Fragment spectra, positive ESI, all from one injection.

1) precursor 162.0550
61.029,96 69.034,169 [C4H5O+ (C5H3NO lost)] 73.029,95 [C3H5O2+ (C6H3N lost)] 74.060,85 84.960,45 85.029,216 [C4H5O2+ (C5H3N lost)] 91.039,41 97.029,69 [C5H5O2+ (C4H3N lost)] 99.044,80 103.039,41 105.034,1000 [C7H5O+ (C2H3NO lost)] 106.037,70 116.071,168 117.055,244 134.060,63 [C8H8NO+ (CO lost)] 134.081,115 144.066,92 162.055,81 [C9H8NO2+ precursor]
Assignment: Best ion formula, uncertain: C9H8NO2+. RT 1.4 min.

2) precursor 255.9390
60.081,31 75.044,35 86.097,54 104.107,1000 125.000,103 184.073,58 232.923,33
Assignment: Likely inorganic or metal-containing ion. A better scan would help confirm this. RT 0.2 min.

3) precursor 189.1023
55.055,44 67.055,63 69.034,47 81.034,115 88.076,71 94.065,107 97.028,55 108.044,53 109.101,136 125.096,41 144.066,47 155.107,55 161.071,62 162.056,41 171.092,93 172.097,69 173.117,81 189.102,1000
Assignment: C11H13N2O+; most likely C11H12N2O as [M+H]+. No structure assigned. RT 0.6 min.

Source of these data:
Organism or sample type: Homo sapiens
MS platform: Q Exactive
Material: human milk
